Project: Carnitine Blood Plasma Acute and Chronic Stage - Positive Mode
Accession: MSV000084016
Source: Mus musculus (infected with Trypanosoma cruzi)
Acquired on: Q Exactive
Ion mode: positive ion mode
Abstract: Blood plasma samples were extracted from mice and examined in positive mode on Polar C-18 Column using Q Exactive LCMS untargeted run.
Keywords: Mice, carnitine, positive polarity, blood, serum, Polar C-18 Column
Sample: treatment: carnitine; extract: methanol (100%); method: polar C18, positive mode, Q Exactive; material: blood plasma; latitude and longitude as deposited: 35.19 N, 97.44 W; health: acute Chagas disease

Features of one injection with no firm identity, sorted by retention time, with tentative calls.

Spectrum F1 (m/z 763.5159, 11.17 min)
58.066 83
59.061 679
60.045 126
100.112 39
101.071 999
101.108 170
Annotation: Small ions: 101.108 C5H13N2+, 101.071 C4H9N2O+, 60.045 C2H6NO+, 59.061 C2H7N2+, 58.066 C3H8N+.

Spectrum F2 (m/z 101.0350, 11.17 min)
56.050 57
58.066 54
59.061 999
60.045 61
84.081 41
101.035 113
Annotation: C3H5N2O2+; most likely C3H4N2O2 as [M+H]+. No structure assigned. Some main peaks are unassigned, so the spectrum may be mixed.

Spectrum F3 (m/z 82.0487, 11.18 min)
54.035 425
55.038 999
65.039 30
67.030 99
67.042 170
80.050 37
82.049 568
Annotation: Mass differences fit HCN to 55.038.

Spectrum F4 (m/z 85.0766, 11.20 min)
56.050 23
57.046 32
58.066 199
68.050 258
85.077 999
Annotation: C4H9N2+; most likely C4H8N2 as [M+H]+. No structure assigned. Confidence 0.71.
Candidates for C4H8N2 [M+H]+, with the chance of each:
  4-aminobutanenitrile, N#CCCCN, p=0.11
  2-methylpropane-1,3-diimine, CC(C=N)C=N, p=0.04
  none of these, p=0.85
Fragment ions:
  85.077 = C4H9N2+ (precursor)
  68.050 = C4H6N+ (loss of NH3)
  58.066 = C3H8N+ (loss of HCN)
  57.046 = C2H5N2+ (loss of C2H4)
  56.050 = C3H6N+ (loss of CH3N)

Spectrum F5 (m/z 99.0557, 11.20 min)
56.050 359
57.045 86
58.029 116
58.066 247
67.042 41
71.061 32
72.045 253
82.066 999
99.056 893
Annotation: C4H7N2O+; most likely C4H6N2O as [M+H]+. No structure assigned.

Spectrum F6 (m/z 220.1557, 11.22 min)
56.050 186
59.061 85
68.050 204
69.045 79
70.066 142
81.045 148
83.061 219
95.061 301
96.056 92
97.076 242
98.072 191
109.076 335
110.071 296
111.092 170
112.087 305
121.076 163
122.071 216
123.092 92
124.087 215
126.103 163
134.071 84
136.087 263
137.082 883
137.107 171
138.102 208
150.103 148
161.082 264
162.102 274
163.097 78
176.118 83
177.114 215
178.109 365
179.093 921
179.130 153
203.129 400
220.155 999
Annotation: Mass differences fit NH3 to 203.129, C3H6 to 178.109, C3H9N to 161.082. Small ions: 162.102 C9H12N3+, 161.082 C8H9N4+, 150.103 C8H12N3+, 138.102 C7H12N3+, 137.107 C8H13N2+, 136.087 C7H10N3+, 134.071 C7H8N3+, 126.103 C6H12N3+, 124.087 C6H10N3+, 123.092 C7H11N2+, 122.071 C6H8N3+, 121.076 C7H9N2+, 112.087 C5H10N3+, 111.092 C6H11N2+, 110.071 C5H8N3+, 109.076 C6H9N2+, 98.072 C4H8N3+, 97.076 C5H9N2+, 96.056 C4H6N3+, 95.061 C5H7N2+, 83.061 C4H7N2+, 81.045 C4H5N2+, 70.066 C4H8N+, 69.045 C3H5N2+, 59.061 C2H7N2+, 56.050 C3H6N+.

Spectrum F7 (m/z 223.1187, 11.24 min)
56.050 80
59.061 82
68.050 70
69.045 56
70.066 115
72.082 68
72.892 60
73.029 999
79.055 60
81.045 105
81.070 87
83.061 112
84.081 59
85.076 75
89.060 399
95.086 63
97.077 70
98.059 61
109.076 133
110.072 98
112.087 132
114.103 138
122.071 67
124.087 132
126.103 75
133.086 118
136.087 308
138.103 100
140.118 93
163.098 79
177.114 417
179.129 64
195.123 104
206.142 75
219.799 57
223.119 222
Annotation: Formula candidates: C10H15N4O2+, score 0.54. Under C10H15N4O2+: main product ions: 163.098 C8H11N4+, 140.118 C7H14N3+, 138.103 C7H12N3+, 136.087 C7H10N3+, 126.103 C6H12N3+, 124.087 C6H10N3+, 122.071 C6H8N3+, 114.103 C5H12N3+, 112.087 C5H10N3+, 110.072 C5H8N3+, 109.076 C6H9N2+, 98.059 C5H8NO+, 97.077 C5H9N2+, 95.086 C7H11+, 85.076 C4H9N2+, 84.081 C5H10N+, 83.061 C4H7N2+, 81.070 C6H9+, 81.045 C4H5N2+, 79.055 C6H7+, 73.029 C3H5O2+, 72.082 C4H10N+, 70.066 C4H8N+, 69.045 C3H5N2+, 68.050 C4H6N+, 59.061 C2H7N2+, 56.050 C3H6N+. Mass differences fit CO to 195.123, CH2O2 to 177.114.

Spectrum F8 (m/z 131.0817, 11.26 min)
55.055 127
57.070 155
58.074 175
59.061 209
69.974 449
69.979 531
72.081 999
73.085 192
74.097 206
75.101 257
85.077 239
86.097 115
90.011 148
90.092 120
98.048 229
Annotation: C5H11N2O2+; most likely C5H10N2O2 as [M+H]+. No structure assigned.

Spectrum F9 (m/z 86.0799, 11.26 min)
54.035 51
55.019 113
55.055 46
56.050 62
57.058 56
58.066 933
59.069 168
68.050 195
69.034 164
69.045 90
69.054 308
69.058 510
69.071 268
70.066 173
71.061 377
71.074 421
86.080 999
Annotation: Mass differences fit NH3 to 69.054.

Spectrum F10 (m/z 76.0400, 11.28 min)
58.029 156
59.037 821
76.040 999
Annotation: Ion formula probably C2H6NO2+. Confidence 0.67.
Candidates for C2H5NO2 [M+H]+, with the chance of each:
  N,N-dihydroxyethenamine, C=CN(O)O, p=0.11
  Glycine, NCC(=O)O, p=0.08
  Nitroethane, CC[N+](=O)[O-], p=0.06
  2-hydroxyacetamide, NC(=O)CO, p=0.05
  Acetohydroxamic acid, CC(=O)NO, p=0.04
  none of these, p=0.66
Fragment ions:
  76.040 = C2H6NO2+ (precursor)
  58.029 = C2H4NO+ (loss of H2O)

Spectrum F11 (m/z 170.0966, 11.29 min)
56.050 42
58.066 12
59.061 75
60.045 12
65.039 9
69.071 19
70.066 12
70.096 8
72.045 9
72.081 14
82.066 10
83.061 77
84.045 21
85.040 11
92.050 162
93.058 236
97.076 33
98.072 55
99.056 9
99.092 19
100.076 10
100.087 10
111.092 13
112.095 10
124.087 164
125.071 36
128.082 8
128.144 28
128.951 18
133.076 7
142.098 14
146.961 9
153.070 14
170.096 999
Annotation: Ion formula C12H12N+; adduct and structure open.

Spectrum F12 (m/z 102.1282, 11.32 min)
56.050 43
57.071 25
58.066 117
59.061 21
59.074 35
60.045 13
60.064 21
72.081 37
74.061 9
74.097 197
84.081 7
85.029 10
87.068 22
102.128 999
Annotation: Likely Triethylamine, CCN(CC)CC (C6H15N, [M+H]+). Confidence 0.75.
Candidates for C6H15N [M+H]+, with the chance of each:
  Triethylamine, CCN(CC)CC, p=0.75
  none of these, p=0.25
Fragment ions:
  102.128 = C6H16N+ (precursor)
  74.097 = C4H12N+ (loss of C2H4)
  72.081 = C4H10N+ (loss of C2H6)
  58.066 = C3H8N+ (loss of C3H8)
  57.071 = C4H9+ (loss of C2H7N)

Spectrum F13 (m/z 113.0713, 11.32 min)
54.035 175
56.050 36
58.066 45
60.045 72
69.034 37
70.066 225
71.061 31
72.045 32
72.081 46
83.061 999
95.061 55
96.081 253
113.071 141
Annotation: C5H9N2O+; most likely C5H8N2O as [M+H]+. No structure assigned. Confidence 0.76.
Fragment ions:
  113.071 = C5H9N2O+ (precursor)
  95.061 = C5H7N2+ (loss of H2O)
  83.061 = C4H7N2+ (loss of CH2O)
  70.066 = C4H8N+ (loss of HNCO)
  60.045 = C2H6NO+ (loss of C3H3N)
  58.066 = C3H8N+ (loss of C2HNO)
  54.035 = C3H4N+ (loss of C2H5NO)

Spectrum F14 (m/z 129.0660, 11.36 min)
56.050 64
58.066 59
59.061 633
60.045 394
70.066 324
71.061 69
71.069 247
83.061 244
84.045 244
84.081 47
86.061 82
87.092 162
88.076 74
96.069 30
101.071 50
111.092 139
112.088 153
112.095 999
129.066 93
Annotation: Ion formula C5H9N2O2+; adduct and structure open. Confidence 0.99.
Fragment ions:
  129.066 = C5H9N2O2+ (precursor)
  101.071 = C4H9N2O+ (loss of CO)
  86.061 = C4H8NO+ (loss of HNCO)
  84.045 = C4H6NO+ (loss of CH3NO)
  83.061 = C4H7N2+ (loss of CH2O2)
  71.061 = C3H7N2+ (loss of C2H2O2)
  70.066 = C4H8N+ (loss of CHNO2)
  60.045 = C2H6NO+ (loss of C3H3NO)
  59.061 = C2H7N2+ (loss of C3H2O2)
  58.066 = C3H8N+ (loss of C2HNO2)
  56.050 = C3H6N+ (loss of C2H3NO2)

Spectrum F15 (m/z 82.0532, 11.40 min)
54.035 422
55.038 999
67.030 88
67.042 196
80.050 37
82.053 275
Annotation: Small ions: 67.030 C3H3N2+, 54.035 C3H4N+.

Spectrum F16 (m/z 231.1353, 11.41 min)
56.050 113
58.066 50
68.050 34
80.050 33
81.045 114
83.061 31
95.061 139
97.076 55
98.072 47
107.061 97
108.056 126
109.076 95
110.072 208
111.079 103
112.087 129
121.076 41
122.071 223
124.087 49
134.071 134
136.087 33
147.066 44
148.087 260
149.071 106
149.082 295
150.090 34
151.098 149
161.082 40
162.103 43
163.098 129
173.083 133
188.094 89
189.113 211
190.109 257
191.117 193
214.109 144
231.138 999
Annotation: Formula candidates: C11H15N6+, score 0.71. Under C11H15N6+: fragments: 214.109 C11H12N5+, 190.109 C9H12N5+, 189.113 C10H13N4+, 188.094 C9H10N5+, 173.083 C9H9N4+, 163.098 C8H11N4+, 162.103 C9H12N3+, 161.082 C8H9N4+, 151.098 C7H11N4+, 149.082 C7H9N4+, 148.087 C8H10N3+, 147.066 C7H7N4+, 136.087 C7H10N3+, 134.071 C7H8N3+, 124.087 C6H10N3+, 122.071 C6H8N3+, 121.076 C7H9N2+, 112.087 C5H10N3+, 110.072 C5H8N3+, 109.076 C6H9N2+, 108.056 C5H6N3+, 107.061 C6H7N2+, 98.072 C4H8N3+, 97.076 C5H9N2+, 95.061 C5H7N2+, 83.061 C4H7N2+, 81.045 C4H5N2+, 80.050 C5H6N+, 68.050 C4H6N+, 58.066 C3H8N+, 56.050 C3H6N+. Mass differences fit NH3 to 214.109.
